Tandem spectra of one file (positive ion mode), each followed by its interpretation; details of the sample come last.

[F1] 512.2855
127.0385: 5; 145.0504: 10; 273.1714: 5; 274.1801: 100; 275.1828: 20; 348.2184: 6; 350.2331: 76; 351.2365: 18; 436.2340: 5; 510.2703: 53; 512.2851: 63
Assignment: Precursor loses C6H10O5 to 350.2331. C26H42NO9+; most likely C26H41NO9 as [M+H]+. No structure assigned. A better scan would help confirm this. Confidence 0.75. RT = 2.9 min

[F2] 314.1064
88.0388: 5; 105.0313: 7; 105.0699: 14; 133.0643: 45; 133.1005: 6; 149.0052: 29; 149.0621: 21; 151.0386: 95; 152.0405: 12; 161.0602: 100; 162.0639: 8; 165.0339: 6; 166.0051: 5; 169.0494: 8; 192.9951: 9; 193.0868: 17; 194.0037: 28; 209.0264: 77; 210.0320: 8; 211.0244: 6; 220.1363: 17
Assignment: Composition C14H20NO5S+; not identified further. A better scan would help confirm this. Confidence 0.94. RT = 3.1 min

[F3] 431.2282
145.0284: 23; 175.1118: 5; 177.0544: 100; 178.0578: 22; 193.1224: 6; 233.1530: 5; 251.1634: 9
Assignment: C21H35O9+; most likely C21H34O9 as [M+H]+. No structure assigned. A better scan would help confirm this. Confidence 0.90. RT = 3.0 min

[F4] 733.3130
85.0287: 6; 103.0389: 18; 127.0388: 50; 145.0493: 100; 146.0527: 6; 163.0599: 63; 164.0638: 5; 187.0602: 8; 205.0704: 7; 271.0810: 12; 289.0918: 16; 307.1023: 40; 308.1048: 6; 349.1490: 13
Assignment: Fragment formulas: 163.0599 C6H11O5+, 145.0493 C6H9O4+, 127.0388 C6H7O3+. Best ion formula, uncertain: C30H53O20+. Confidence 0.76. RT = 2.7 min

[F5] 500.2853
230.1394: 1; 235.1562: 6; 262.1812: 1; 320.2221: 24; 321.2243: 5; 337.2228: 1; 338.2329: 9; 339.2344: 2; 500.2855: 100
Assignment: Precursor loses C6H10O5 to 338.2329, C6H12O6 to 320.2221. Main product ions: 338.2329 C19H32NO4+, 320.2221 C19H30NO3+. Best ion formula, uncertain: C25H42NO9+. Confidence 0.59. RT = 2.8 min

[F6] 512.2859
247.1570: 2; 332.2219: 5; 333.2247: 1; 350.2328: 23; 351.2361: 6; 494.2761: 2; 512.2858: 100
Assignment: Precursor loses C6H10O5 to 350.2328, C6H12O6 to 332.2219. C26H42NO9+; most likely C26H41NO9 as [M+H]+. No structure assigned. Confidence 0.80. RT = 2.4 min

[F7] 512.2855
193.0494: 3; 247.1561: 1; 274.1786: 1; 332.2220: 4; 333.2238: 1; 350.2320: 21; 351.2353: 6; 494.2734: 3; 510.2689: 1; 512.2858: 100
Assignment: Precursor loses H2O to 494.2734, C6H10O5 to 350.2320, C6H12O6 to 332.2220. Main product ions: 494.2734 C26H40NO8+, 350.2320 C20H32NO4+, 332.2220 C20H30NO3+, 193.0494 C10H9O4+. C26H42NO9+; most likely C26H41NO9 as [M+H]+. No structure assigned. Confidence 0.79. RT = 2.3 min

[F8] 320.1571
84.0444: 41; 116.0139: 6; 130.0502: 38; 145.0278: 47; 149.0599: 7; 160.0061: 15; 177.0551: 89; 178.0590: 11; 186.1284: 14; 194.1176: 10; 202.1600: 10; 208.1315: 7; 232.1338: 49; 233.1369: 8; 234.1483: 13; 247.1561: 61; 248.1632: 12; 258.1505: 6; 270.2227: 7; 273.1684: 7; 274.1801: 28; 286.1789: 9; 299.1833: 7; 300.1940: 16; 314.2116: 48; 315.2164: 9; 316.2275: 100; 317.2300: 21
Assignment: Small ions: 130.0502 C5H8NO3+, 84.0444 C4H6NO+. RT = 2.8 min

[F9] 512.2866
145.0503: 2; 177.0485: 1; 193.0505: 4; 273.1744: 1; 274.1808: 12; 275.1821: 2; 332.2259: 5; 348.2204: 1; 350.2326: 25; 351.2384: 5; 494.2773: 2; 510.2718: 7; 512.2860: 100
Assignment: Precursor loses C6H10O5 to 350.2326. Best ion formula, uncertain: C26H42NO9+. A better scan would help confirm this. Confidence 0.80. RT = 2.3 min

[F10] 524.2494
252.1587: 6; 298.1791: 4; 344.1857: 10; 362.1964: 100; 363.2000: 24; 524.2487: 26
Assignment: Precursor loses C6H10O5 to 362.1964, C6H12O6 to 344.1857. Fragment formulas: 362.1964 C20H28NO5+, 344.1857 C20H26NO4+, 298.1791 C19H24NO2+, 252.1587 C14H22NO3+. C26H38NO10+; most likely C26H37NO10 as [M+H]+. No structure assigned. Confidence 0.87. RT = 3.0 min

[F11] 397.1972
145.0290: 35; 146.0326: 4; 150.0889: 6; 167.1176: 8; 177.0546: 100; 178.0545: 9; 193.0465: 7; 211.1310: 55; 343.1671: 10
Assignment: Fragment formulas: 177.0546 C10H9O3+, 167.1176 C9H15N2O+, 145.0290 C9H5O2+. C19H29N2O7+; most likely C19H28N2O7 as [M+H]+. No structure assigned. Confidence 0.78. RT = 2.4 min

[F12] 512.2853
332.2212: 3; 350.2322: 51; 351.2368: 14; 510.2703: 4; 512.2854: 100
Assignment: Precursor loses C6H10O5 to 350.2322. Assigned ions: 350.2322 C20H32NO4+, 332.2212 C20H30NO3+. C26H42NO9+; most likely C26H41NO9 as [M+H]+. No structure assigned. Confidence 0.78. RT = 3.1 min

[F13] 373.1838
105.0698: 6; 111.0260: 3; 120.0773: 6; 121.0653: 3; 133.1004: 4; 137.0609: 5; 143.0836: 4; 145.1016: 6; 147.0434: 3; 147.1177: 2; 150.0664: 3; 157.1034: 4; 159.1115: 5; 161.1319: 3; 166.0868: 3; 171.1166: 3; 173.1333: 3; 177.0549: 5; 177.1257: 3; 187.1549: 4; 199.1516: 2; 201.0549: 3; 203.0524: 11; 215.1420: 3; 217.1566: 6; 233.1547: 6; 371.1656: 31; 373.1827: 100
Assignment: Small ions: 171.1166 C13H15+, 161.1319 C12H17+, 105.0698 C8H9+. RT = 3.0 min

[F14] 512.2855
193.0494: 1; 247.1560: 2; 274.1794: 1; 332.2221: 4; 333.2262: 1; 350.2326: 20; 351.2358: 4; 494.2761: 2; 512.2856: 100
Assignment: Precursor loses C6H10O5 to 350.2326, C6H12O6 to 332.2221. Peaks explained: 494.2761 C26H40NO8+, 350.2326 C20H32NO4+, 332.2221 C20H30NO3+, 274.1794 C17H24NO2+, 193.0494 C10H9O4+. C26H42NO9+; most likely C26H41NO9 as [M+H]+. No structure assigned. Confidence 0.80. RT = 2.3 min

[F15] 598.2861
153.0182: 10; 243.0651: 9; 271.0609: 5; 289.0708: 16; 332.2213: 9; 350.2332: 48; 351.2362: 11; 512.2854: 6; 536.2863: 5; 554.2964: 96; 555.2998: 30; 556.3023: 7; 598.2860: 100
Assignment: Precursor loses CO2 to 554.2964. Best ion formula, uncertain: C29H44NO12+. Confidence 0.59. RT = 3.3 min

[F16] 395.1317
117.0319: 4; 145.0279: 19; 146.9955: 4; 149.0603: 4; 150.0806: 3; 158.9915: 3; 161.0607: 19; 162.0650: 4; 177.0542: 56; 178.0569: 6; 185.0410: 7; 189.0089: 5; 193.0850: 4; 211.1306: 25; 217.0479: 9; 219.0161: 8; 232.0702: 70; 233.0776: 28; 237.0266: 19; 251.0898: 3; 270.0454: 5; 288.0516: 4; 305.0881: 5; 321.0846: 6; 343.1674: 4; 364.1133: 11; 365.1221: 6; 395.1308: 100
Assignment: Precursor loses C6H10O5 to 233.0776. Main product ions: 233.0776 C11H14NaO4+, 217.0479 C10H10NaO4+, 211.1306 C10H20NaO3+, 185.0410 C6H10NaO5+, 177.0542 C10H9O3+, 145.0279 C9H5O2+. [M+Na]+ of C17H24O9; probably Syringin, COc1cc(C=CCO)cc(OC)c1OC1OC(CO)C(O)C(O)C1O or a near isomer. Likely class: Organooxygen compounds. Confidence 0.71. RT = 2.6 min.
Ranked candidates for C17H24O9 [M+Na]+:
Syringin, COc1cc(C=CCO)cc(OC)c1OC1OC(CO)C(O)C(O)C1O, p=71%
other, p=29%

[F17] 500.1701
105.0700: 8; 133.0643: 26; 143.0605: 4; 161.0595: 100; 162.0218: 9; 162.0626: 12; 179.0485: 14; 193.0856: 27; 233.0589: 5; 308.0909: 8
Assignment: Fragment formulas: 193.0856 C11H13O3+, 162.0218 C5H8NO3S+, 161.0595 C10H9O2+, 133.0643 C9H9O+. Tentatively S-sinapylglutathione, COc1cc(C=CCSCC(NC(=O)CCC(N)C(=O)O)C(=O)NCC(=O)O)cc(OC)c1O or a related isomer (C21H29N3O9S, [M+H]+). Likely class: Carboxylic acids and derivatives. Confidence 0.50. RT = 3.6 min.
Ranked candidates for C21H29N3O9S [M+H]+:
S-sinapylglutathione, COc1cc(C=CCSCC(NC(=O)CCC(N)C(=O)O)C(=O)NCC(=O)O)cc(OC)c1O, p=43%
sinapyl-glutathione, COc1cc(C=CCNC(CCC(=O)NC(CS)C(=O)NCC(=O)O)C(=O)O)cc(OC)c1O, p=6%
other, p=51%

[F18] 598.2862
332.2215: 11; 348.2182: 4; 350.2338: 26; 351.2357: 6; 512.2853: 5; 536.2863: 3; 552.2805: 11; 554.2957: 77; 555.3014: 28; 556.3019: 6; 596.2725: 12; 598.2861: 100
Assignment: Precursor loses CO2 to 554.2957, CH2O2 to 552.2805. Fragment formulas: 554.2957 C28H44NO10+, 552.2805 C28H42NO10+, 332.2215 C20H30NO3+. Best ion formula, uncertain: C29H44NO12+. Confidence 0.59. RT = 3.1 min

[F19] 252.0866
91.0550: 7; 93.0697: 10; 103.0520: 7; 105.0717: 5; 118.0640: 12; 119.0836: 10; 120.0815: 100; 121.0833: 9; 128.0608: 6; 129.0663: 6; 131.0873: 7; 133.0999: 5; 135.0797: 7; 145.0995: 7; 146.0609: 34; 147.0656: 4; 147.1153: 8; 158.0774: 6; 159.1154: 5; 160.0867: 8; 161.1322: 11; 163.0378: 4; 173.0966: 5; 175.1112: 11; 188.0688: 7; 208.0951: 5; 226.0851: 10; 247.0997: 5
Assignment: Fragments: 146.0609 C9H8NO+, 120.0815 C8H10N+, 93.0697 C7H9+. C12H14NO5+; most likely C12H13NO5 as [M+H]+. No structure assigned. Confidence 0.72. RT = 3.3 min.
Ranked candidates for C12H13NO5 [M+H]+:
n-carboxyacetyl-d-phenylalanine, O=C(O)CC(=O)NC(Cc1ccccc1)C(=O)O, p=20%
COC(=O)C(Cc1ccccc1)NC(=O)C(=O)O (in silico), p=3%
2-[(2-methoxy-2-oxoacetyl)amino]-3-phenylpropanoic acid, COC(=O)C(=O)NC(Cc1ccccc1)C(=O)O (in silico), p=3%
other, p=74%

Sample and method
Source given for the study: food metagenome
Instrument: maXis
Run details: method: dilution 1x; treatment: raw; extract: ethanol; material: polluted orange inner piece (proximal to pollution on outer skin)
Dataset: GFOP - Food - Plate16 fruit/veg
